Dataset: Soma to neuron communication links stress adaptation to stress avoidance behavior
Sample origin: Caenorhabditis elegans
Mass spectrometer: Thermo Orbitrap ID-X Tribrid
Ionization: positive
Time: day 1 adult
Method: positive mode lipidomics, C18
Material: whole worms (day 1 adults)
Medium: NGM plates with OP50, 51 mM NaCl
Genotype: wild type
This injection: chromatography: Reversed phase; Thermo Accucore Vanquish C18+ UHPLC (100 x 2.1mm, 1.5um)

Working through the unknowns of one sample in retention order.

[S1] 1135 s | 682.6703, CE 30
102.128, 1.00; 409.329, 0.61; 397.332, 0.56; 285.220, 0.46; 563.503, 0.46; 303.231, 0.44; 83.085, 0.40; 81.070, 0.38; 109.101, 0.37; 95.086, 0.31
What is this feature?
Ion formula probably C43H88NO4+. The spectrum may be mixed.
Peak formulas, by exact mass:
109.101 C8H13+
95.086 C7H11+
83.085 C6H11+
81.070 C6H9+

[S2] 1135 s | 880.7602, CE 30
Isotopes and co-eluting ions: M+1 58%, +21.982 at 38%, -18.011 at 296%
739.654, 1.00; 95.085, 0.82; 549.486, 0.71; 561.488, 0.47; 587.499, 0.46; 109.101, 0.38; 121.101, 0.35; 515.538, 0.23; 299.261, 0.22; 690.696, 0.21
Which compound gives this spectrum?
By mass alone: 121.101 C9H13+, 109.101 C8H13+, 95.085 C7H11+. Formula: undetermined. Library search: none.

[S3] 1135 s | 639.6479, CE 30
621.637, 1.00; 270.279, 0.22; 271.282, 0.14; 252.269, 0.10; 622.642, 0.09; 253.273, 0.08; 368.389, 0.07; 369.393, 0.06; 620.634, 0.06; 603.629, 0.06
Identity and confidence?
The ion is C41H84NO3+. What was isolated is the M+1 isotope of that ion. The spectrum may be mixed.

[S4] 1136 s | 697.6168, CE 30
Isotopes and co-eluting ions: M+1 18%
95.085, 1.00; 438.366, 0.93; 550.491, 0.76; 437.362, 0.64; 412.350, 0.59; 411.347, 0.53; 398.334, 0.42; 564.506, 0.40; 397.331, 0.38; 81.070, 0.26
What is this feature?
Ion formula probably C42H82NO6+.

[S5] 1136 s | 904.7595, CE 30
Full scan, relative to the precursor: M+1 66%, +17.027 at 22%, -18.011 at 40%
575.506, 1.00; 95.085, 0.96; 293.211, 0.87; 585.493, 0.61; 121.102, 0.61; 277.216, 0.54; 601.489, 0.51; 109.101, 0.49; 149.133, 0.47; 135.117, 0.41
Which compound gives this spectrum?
Ion formula probably C55H102NO8+. The call may need more than this one scan.
Peak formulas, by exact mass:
293.211 C18H29O3+
277.216 C18H29O2+
149.133 C11H17+
135.117 C10H15+
121.102 C9H13+
109.101 C8H13+
95.085 C7H11+

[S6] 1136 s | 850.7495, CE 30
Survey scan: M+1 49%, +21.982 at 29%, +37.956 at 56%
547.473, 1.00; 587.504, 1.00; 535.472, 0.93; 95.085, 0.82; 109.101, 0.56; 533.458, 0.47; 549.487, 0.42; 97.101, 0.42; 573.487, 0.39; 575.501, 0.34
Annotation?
Ion formula probably C52H100NO7+.
Peak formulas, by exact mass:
575.501 C37H67O4+
549.487 C35H65O4+
535.472 C34H63O4+
109.101 C8H13+
97.101 C7H13+
95.085 C7H11+

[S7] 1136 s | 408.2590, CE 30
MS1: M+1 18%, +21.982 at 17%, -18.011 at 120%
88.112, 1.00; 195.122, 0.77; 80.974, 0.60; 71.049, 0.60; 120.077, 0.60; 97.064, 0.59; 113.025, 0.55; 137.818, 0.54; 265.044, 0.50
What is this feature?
Ion formula probably C19H38NO8+. A better scan would help confirm this.
Peak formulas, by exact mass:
195.122 C8H19O5+
97.064 C6H9O+
88.112 C5H14N+
71.049 C4H7O+

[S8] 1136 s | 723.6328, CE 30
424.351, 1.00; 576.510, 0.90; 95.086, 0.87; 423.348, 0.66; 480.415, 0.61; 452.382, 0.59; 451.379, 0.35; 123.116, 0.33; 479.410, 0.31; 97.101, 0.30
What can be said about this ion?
The ion is C44H84NO6+. Likely class: Glycerolipids. What was isolated is the M+1 isotope of that ion.

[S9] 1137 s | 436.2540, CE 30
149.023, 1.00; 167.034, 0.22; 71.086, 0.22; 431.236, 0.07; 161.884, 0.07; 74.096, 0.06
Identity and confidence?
By mass alone: 74.096 C4H12N+, 71.086 C5H11+. Formula: undetermined. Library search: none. The spectrum may be mixed.

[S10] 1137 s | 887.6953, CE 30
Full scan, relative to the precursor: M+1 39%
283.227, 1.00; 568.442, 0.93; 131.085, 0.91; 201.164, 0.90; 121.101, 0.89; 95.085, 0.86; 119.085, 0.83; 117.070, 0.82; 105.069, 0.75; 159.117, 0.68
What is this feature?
Ion formula probably C57H92NO6+.

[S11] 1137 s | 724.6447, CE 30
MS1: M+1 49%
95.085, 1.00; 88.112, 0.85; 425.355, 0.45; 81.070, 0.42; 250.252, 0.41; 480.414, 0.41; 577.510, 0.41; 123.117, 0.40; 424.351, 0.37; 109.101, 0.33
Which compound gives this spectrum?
Ion formula probably C44H86NO6+. Likely class: Glycerolipids.
Peak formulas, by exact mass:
250.252 C17H32N+
123.117 C9H15+
109.101 C8H13+
95.085 C7H11+
81.070 C6H9+

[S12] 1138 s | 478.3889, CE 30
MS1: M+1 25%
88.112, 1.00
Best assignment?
The ion is C29H52NO4+. Likely class: Steroids and steroid derivatives.
Peak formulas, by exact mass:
88.112 C5H14N+

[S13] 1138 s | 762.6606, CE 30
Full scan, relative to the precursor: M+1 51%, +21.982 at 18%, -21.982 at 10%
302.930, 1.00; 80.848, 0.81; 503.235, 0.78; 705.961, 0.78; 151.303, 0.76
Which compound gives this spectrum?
Ion formula probably C47H88NO6+. A better scan would help confirm this. Much of the strong signal is not assigned to this ion.

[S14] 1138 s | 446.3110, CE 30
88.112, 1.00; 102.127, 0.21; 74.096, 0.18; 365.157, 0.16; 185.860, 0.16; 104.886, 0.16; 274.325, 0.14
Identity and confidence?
By mass alone: 102.127 C6H16N+, 88.112 C5H14N+, 74.096 C4H12N+. Tentative formulas, best first: C23H44NO7+ (score 0.46, explains 55%). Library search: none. The spectrum may be mixed.

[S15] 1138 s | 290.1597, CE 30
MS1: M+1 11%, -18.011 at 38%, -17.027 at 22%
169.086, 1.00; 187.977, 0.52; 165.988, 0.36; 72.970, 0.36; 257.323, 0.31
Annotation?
Ion formula probably C13H24NO6+. Much of the strong signal is not assigned to this ion.

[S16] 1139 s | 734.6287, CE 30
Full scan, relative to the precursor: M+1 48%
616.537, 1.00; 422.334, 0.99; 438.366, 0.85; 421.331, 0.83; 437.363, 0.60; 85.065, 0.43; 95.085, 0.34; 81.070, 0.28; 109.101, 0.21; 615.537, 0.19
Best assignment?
The ion is C45H84NO6+. Likely class: Glycerolipids.
Peak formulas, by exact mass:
615.537 C43H69NO+•
437.363 C27H49O4+
421.331 C26H45O4+
109.101 C8H13+
95.085 C7H11+
85.065 C5H9O+
81.070 C6H9+

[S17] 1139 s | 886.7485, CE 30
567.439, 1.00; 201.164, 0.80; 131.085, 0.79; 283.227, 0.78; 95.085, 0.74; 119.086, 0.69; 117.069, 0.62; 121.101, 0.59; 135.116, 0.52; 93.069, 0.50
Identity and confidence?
By mass alone: 135.116 C10H15+, 131.085 C10H11+, 121.101 C9H13+, 119.086 C9H11+, 117.069 C9H9+, 95.085 C7H11+, 93.069 C7H9+. Formula: undetermined. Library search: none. The spectrum may be mixed.

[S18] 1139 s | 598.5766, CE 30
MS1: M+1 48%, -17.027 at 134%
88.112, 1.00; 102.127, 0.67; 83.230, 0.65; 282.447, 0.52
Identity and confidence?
Ion formula probably C37H76NO4+.

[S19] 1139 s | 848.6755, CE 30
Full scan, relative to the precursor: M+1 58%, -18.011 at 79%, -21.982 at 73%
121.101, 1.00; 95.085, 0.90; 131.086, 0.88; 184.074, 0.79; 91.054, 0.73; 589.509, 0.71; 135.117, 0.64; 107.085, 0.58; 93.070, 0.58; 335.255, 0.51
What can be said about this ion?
By mass alone: 121.101 C9H13+, 107.085 C8H11+, 95.085 C7H11+, 93.070 C7H9+, 91.054 C7H7+. Possible markers: 91.054 (benzyl or tropylium). Formula: undetermined. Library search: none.

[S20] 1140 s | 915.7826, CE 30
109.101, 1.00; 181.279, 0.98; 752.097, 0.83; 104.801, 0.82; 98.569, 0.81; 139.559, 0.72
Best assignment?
Ion formula probably C57H104NO7+. What was isolated is the M+1 isotope of that ion. The spectrum may be mixed.

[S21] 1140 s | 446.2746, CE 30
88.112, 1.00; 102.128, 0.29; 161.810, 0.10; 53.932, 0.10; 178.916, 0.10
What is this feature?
By mass alone: 102.128 C6H16N+, 88.112 C5H14N+. Tentative formulas, best first: C22H40NO8+ (score 0.60, explains 62%). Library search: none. The spectrum may be mixed.

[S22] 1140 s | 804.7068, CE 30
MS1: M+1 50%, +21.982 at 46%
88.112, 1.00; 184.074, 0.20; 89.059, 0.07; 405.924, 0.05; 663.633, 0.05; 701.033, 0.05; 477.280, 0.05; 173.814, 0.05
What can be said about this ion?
Ion formula probably C50H94NO6+. A better scan would help confirm this.
Peak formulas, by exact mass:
88.112 C5H14N+

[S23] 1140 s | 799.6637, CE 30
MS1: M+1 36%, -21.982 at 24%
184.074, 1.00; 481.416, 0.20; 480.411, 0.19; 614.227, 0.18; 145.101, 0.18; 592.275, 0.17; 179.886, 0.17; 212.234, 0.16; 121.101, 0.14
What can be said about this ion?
By mass alone: 145.101 C11H13+, 121.101 C9H13+. Formula: undetermined. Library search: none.

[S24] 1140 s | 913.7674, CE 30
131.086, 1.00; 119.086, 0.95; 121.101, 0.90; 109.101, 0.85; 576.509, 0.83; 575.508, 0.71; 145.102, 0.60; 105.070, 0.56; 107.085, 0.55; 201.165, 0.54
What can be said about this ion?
Ion formula probably C57H102NO7+. The spectrum may be mixed.

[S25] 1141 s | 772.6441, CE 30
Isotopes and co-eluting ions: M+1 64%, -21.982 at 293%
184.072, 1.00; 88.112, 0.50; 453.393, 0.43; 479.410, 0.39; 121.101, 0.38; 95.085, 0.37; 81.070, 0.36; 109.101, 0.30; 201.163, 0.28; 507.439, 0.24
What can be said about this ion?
By mass alone: 121.101 C9H13+, 109.101 C8H13+, 95.085 C7H11+, 88.112 C5H14N+, 81.070 C6H9+. Formula: undetermined. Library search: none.

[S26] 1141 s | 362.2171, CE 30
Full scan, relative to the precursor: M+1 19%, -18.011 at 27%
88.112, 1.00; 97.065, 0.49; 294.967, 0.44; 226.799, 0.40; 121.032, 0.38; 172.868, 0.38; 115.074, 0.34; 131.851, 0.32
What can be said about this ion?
Ion formula probably C17H32NO7+. A better scan would help confirm this. Much of the strong signal is not assigned to this ion.

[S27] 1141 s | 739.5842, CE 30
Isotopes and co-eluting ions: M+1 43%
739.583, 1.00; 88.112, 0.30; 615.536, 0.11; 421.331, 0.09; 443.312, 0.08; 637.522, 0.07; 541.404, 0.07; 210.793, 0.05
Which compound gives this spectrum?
The ion is C45H80NaO6+. This ion alone may not settle the call.

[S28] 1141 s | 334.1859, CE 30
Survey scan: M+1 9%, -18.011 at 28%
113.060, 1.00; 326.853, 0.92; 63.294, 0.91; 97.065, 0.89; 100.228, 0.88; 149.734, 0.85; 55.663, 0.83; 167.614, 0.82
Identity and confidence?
Ion formula probably C15H28NO7+. Much of the strong signal is not assigned to this ion.

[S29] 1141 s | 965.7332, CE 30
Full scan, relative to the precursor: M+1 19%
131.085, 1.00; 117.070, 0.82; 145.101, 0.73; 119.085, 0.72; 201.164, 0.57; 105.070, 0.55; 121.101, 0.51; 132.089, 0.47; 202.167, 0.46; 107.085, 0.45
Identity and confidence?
By mass alone: 145.101 C11H13+, 131.085 C10H11+, 121.101 C9H13+, 119.085 C9H11+, 117.070 C9H9+, 107.085 C8H11+, 105.070 C8H9+. Formula: undetermined. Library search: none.

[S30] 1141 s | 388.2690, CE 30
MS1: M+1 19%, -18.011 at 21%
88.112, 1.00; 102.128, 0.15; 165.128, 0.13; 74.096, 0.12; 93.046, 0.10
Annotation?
Ion formula probably C20H38NO6+. A better scan would help confirm this.
Peak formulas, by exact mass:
102.128 C6H16N+
88.112 C5H14N+
74.096 C4H12N+
